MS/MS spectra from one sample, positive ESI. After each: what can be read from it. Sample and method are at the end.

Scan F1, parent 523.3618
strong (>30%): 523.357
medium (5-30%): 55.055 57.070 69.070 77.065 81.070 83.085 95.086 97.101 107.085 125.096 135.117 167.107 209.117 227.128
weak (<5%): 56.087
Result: Low-mass fragments fit 135.117 C10H15+, 125.096 C8H13O+, 107.085 C8H11+, 97.101 C7H13+, 95.086 C7H11+, 83.085 C6H11+, 81.070 C6H9+, 69.070 C5H9+, 57.070 C4H9+. Ranked ion formulas (unconfirmed): C30H51O7+ (score 0.48, explains 84%). Eluted at 469 s.

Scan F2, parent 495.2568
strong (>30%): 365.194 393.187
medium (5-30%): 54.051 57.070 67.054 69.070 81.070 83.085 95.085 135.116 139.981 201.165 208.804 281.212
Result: Ion C24H40NaO9+, likely [M+Na]+ of C24H40O9; structure open. Another ion of the same compound would help confirm this. Eluted at 477 s.
Assigned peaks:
365.194 = C18H30NaO6+
135.116 = C10H15+
95.085 = C7H11+
83.085 = C6H11+
81.070 = C6H9+
69.070 = C5H9+
67.054 = C5H7+
57.070 = C4H9+

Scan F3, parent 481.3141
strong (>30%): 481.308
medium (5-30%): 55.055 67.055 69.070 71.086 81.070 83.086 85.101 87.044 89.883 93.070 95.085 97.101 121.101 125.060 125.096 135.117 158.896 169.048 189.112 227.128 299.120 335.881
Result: Low-mass fragments fit 135.117 C10H15+, 125.096 C8H13O+, 121.101 C9H13+, 97.101 C7H13+, 95.085 C7H11+, 93.070 C7H9+, 87.044 C4H7O2+, 85.101 C6H13+, 83.086 C6H11+, 81.070 C6H9+, 71.086 C5H11+, 69.070 C5H9+, 67.055 C5H7+, 55.055 C4H7+. Eluted at 479 s.

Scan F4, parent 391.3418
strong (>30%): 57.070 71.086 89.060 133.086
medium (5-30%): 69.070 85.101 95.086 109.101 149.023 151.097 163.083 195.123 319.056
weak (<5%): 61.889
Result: [M+H]+ of C22H46O5; a weak lead is 2-[2-[2-(2-tetradecoxyethoxy)ethoxy]ethoxy]ethanol, CCCCCCCCCCCCCCOCCOCCOCCOCCO or something close to it. Likely class: Organooxygen compounds. Eluted at 466 s.
Assigned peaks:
195.123 = C8H19O5+
151.097 = C6H15O4+
109.101 = C8H13+
95.086 = C7H11+
85.101 = C6H13+
71.086 = C5H11+
69.070 = C5H9+
57.070 = C4H9+
Ranked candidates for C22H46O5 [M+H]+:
2-[2-[2-(2-tetradecoxyethoxy)ethoxy]ethoxy]ethanol, CCCCCCCCCCCCCCOCCOCCOCCOCCO 0.64
not listed 0.36

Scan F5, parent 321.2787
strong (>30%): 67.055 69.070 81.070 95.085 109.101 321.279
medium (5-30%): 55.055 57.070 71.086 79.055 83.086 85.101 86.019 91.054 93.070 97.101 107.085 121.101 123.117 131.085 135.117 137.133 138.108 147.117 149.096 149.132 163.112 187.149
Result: A weak lead: FA 20:2;O methyl ester, C21H38O3, [M+H-H2O]+. Eluted at 471 s.
Assigned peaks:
321.279 = C21H37O2+ precursor
163.112 = C11H15O+
149.132 = C11H17+
149.096 = C10H13O+
147.117 = C11H15+
137.133 = C10H17+
135.117 = C10H15+
131.085 = C10H11+
123.117 = C9H15+
121.101 = C9H13+
109.101 = C8H13+
107.085 = C8H11+
97.101 = C7H13+
95.085 = C7H11+
93.070 = C7H9+
91.054 = C7H7+
85.101 = C6H13+
83.086 = C6H11+
81.070 = C6H9+
79.055 = C6H7+
71.086 = C5H11+
69.070 = C5H9+
67.055 = C5H7+
57.070 = C4H9+
55.055 = C4H7+

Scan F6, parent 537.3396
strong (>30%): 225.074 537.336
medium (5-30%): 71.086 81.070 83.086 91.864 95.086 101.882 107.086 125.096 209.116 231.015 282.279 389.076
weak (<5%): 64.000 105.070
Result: Low-mass fragments fit 125.096 C8H13O+, 107.086 C8H11+, 105.070 C8H9+, 95.086 C7H11+, 83.086 C6H11+, 81.070 C6H9+, 71.086 C5H11+. Eluted at 474 s.

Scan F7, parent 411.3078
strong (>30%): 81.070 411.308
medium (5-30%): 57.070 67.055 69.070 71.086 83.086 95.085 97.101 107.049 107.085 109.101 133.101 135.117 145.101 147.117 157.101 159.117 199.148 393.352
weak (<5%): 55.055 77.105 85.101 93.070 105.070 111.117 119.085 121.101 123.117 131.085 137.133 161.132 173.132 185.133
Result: Low-mass fragments fit 173.132 C13H17+, 159.117 C12H15+, 157.101 C12H13+, 147.117 C11H15+, 145.101 C11H13+, 137.133 C10H17+, 135.117 C10H15+, 133.101 C10H13+, 131.085 C10H11+, 123.117 C9H15+, 121.101 C9H13+, 119.085 C9H11+, 111.117 C8H15+, 109.101 C8H13+, 107.085 C8H11+, 107.049 C7H7O+, 105.070 C8H9+, 97.101 C7H13+, 95.085 C7H11+, 93.070 C7H9+, 85.101 C6H13+, 83.086 C6H11+, 81.070 C6H9+, 71.086 C5H11+, 69.070 C5H9+, 67.055 C5H7+, 57.070 C4H9+. Eluted at 465 s.

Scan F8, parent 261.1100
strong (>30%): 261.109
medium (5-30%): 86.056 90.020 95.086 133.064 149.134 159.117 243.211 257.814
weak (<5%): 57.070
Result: Low-mass fragments fit 159.117 C12H15+, 95.086 C7H11+, 57.070 C4H9+. Eluted at 480 s.

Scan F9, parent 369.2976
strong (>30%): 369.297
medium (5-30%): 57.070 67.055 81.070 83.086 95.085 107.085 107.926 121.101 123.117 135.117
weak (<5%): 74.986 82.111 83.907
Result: Tentative composition C20H42NaO4+. Another ion of the same compound would help confirm this. Eluted at 468 s.
Assigned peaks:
369.297 = C20H42NaO4+ precursor
135.117 = C10H15+
123.117 = C9H15+
121.101 = C9H13+
107.085 = C8H11+
95.085 = C7H11+
83.086 = C6H11+
81.070 = C6H9+
67.055 = C5H7+
57.070 = C4H9+

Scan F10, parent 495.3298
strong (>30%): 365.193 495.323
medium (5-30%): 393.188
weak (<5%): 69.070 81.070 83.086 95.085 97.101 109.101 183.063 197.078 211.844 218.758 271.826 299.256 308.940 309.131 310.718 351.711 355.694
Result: Low-mass fragments fit 95.085 C7H11+, 81.070 C6H9+. Eluted at 475 s.

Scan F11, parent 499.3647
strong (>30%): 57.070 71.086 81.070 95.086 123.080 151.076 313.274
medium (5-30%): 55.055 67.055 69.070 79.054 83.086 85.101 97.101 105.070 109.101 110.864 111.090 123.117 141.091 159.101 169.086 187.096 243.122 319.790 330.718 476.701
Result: Tentative composition C28H51O7+. Eluted at 474 s.
Assigned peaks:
313.274 = C19H37O3+
243.122 = C12H19O5+
187.096 = C9H15O4+
169.086 = C9H13O3+
159.101 = C8H15O3+
151.076 = C9H11O2+
141.091 = C8H13O2+
123.117 = C9H15+
123.080 = C8H11O+
109.101 = C8H13+
105.070 = C8H9+
97.101 = C7H13+
95.086 = C7H11+
85.101 = C6H13+
83.086 = C6H11+
81.070 = C6H9+
79.054 = C6H7+
71.086 = C5H11+
69.070 = C5H9+
67.055 = C5H7+
57.070 = C4H9+
55.055 = C4H7+

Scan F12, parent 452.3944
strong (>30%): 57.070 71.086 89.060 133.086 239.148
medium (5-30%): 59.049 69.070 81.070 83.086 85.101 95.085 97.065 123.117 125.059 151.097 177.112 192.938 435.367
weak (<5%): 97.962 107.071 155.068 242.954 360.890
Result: [M+NH4]+ of C24H50O6; a weak lead is CCCCCCCCCCCCCCOCCOCCOCCOCCOCCO or something close to it. Eluted at 463 s.
Assigned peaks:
435.367 = C24H51O6+ (loss of NH3)
239.148 = C10H23O6+
151.097 = C6H15O4+
125.059 = C7H9O2+
123.117 = C9H15+
97.065 = C6H9O+
95.085 = C7H11+
85.101 = C6H13+
83.086 = C6H11+
81.070 = C6H9+
71.086 = C5H11+
69.070 = C5H9+
59.049 = C3H7O+
57.070 = C4H9+
Ranked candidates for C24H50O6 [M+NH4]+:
CCCCCCCCCCCCCCOCCOCCOCCOCCOCCO 0.54
not listed 0.46

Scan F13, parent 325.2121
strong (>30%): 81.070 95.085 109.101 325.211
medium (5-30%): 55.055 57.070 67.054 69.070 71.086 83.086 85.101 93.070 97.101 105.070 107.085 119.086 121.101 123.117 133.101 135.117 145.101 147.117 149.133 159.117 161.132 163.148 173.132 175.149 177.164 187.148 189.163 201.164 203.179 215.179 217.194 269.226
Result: Low-mass fragments fit 173.132 C13H17+, 163.148 C12H19+, 161.132 C12H17+, 159.117 C12H15+, 149.133 C11H17+, 147.117 C11H15+, 145.101 C11H13+, 135.117 C10H15+, 133.101 C10H13+, 123.117 C9H15+, 121.101 C9H13+, 119.086 C9H11+, 109.101 C8H13+, 107.085 C8H11+, 105.070 C8H9+, 97.101 C7H13+, 95.085 C7H11+, 93.070 C7H9+, 85.101 C6H13+, 83.086 C6H11+, 81.070 C6H9+, 71.086 C5H11+, 69.070 C5H9+, 67.054 C5H7+, 57.070 C4H9+, 55.055 C4H7+. Eluted at 478 s.

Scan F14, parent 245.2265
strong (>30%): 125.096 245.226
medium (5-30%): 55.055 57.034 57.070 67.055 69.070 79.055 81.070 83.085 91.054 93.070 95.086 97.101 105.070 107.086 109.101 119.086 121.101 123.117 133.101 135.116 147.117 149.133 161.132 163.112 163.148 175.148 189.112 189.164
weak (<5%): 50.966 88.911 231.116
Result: Composition C18H29+; not identified further. Eluted at 477 s.
Assigned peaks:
245.226 = C18H29+ precursor
189.164 = C14H21+ (loss of C4H8)
175.148 = C13H19+ (loss of C5H10)
163.148 = C12H19+ (loss of C6H10)
161.132 = C12H17+ (loss of C6H12)
149.133 = C11H17+ (loss of C7H12)
147.117 = C11H15+ (loss of C7H14)
135.116 = C10H15+
133.101 = C10H13+
123.117 = C9H15+
121.101 = C9H13+
119.086 = C9H11+
109.101 = C8H13+
107.086 = C8H11+
105.070 = C8H9+
97.101 = C7H13+
95.086 = C7H11+
93.070 = C7H9+
91.054 = C7H7+
83.085 = C6H11+
81.070 = C6H9+
79.055 = C6H7+
69.070 = C5H9+
67.055 = C5H7+
57.070 = C4H9+
55.055 = C4H7+
Ranked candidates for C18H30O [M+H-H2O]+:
octadeca-7,9,12,15-tetraen-6-ol, CCC=CCC=CCC=CC=CC(O)CCCCC 0.44
octadeca-3,6,10,12-tetraen-9-ol, CCC=CCC=CCC(O)C=CC=CCCCCC 0.06
octadeca-4,6,9,12-tetraen-3-ol, CCCCCC=CCC=CCC=CC=CC(O)CC 0.04
not listed 0.46

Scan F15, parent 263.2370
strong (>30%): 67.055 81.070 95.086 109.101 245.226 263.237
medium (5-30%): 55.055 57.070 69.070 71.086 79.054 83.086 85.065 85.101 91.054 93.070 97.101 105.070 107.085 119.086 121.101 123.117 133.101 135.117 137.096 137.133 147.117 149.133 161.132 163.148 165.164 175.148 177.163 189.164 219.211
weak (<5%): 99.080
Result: Composition C18H31O+; not identified further. Eluted at 475 s.
Assigned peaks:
263.237 = C18H31O+ precursor
245.226 = C18H29+ (loss of H2O)
219.211 = C16H27+ (loss of C2H4O)
189.164 = C14H21+ (loss of C4H10O)
177.163 = C13H21+ (loss of C5H10O)
175.148 = C13H19+ (loss of C5H12O)
165.164 = C12H21+ (loss of C6H10O)
163.148 = C12H19+
161.132 = C12H17+
149.133 = C11H17+
147.117 = C11H15+
137.133 = C10H17+
137.096 = C9H13O+
135.117 = C10H15+
133.101 = C10H13+
123.117 = C9H15+
121.101 = C9H13+
119.086 = C9H11+
109.101 = C8H13+
107.085 = C8H11+
105.070 = C8H9+
99.080 = C6H11O+
97.101 = C7H13+
95.086 = C7H11+
93.070 = C7H9+
91.054 = C7H7+
85.101 = C6H13+
85.065 = C5H9O+
83.086 = C6H11+
81.070 = C6H9+
79.054 = C6H7+
71.086 = C5H11+
69.070 = C5H9+
67.055 = C5H7+
57.070 = C4H9+
55.055 = C4H7+

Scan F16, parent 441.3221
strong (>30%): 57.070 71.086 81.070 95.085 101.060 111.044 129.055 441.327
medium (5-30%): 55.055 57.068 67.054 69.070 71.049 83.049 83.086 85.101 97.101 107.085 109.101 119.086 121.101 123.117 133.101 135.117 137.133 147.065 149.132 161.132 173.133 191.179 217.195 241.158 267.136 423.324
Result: Low-mass fragments fit 173.133 C13H17+, 161.132 C12H17+, 149.132 C11H17+, 147.065 C6H11O4+, 137.133 C10H17+, 135.117 C10H15+, 133.101 C10H13+, 129.055 C6H9O3+, 123.117 C9H15+, 121.101 C9H13+, 119.086 C9H11+, 111.044 C6H7O2+, 109.101 C8H13+, 107.085 C8H11+, 101.060 C5H9O2+, 97.101 C7H13+, 95.085 C7H11+, 85.101 C6H13+, 83.086 C6H11+, 83.049 C5H7O+, 81.070 C6H9+, 71.086 C5H11+, 71.049 C4H7O+, 69.070 C5H9+, 67.054 C5H7+, 57.070 C4H9+, 55.055 C4H7+. Ranked ion formulas (unconfirmed): C25H45O6+ (score 0.44, explains 96%). Eluted at 483 s.

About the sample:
Source given for the study: environmental samples
Acquired on: Q Exactive
This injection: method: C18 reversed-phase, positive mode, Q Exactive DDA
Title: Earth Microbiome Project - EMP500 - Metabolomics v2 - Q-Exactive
